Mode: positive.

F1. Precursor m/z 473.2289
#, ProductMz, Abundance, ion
1, 137.060, 100, C8H9O2+
2, 72.082, 33, C4H10N+
3, 385.129, 26, C21H21O7+ loss of C4H12N2
4, 89.108, 16, C4H13N2+
5, 122.037, 9, 
6, 109.065, 9, C7H9O+
7, 473.231, 7, C25H33N2O7+ (precursor)
8, 94.042, 4, 
Assignment: Tentative composition C25H33N2O7+. CE 27.5.

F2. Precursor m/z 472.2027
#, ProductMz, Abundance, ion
1, 130.086, 100, C6H12NO2+
2, 84.081, 64, C5H10N+
3, 296.089, 4, 
Assignment: Tentative composition C18H34NO13+. CE 27.5.

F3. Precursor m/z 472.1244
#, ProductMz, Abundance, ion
1, 230.081, 100, C13H12NO3+
2, 472.124, 87, C23H22NO10+ (precursor)
3, 139.039, 74, C7H7O3+
4, 258.076, 68, C14H12NO4+
5, 153.018, 65, C7H5O4+
6, 396.108, 45, C21H18NO7+ loss of C2H4O3
7, 378.097, 40, C21H16NO6+ loss of C2H6O4
8, 440.098, 29, C22H18NO9+ loss of CH4O
9, 240.066, 26, C14H10NO3+
10, 256.060, 24, C14H10NO4+
11, 212.070, 20, C13H10NO2+
12, 320.114, 19, C16H18NO6+
13, 229.073, 18, 
14, 200.071, 17, C12H10NO2+
15, 267.065, 17, C16H11O4+
16, 228.066, 17, C13H10NO3+
17, 239.071, 14, C15H11O3+
18, 334.094, 13, 
19, 404.077, 13, C22H14NO7+ loss of CH8O3
20, 224.071, 13, C14H10NO2+
21, 221.060, 12, C15H9O2+
22, 70.066, 11, C4H8N+
23, 422.087, 11, C22H16NO8+ loss of CH6O2
24, 285.076, 10, C16H13O5+
25, 270.076, 10, C15H12NO4+
26, 151.039, 9, C8H7O3+
27, 360.087, 9, C21H14NO5+
28, 292.097, 9, C18H14NO3+
Assignment: Likely formula C23H21NO10 ([M+H]+, ion C23H22NO10+). CE 27.5.

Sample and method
Species named by the depositors: Calliandra haematocephala
Instrument: Q Exactive
Project: Reference metabolome of Calliandra haematocephala, several tissues, redundant spectra removed
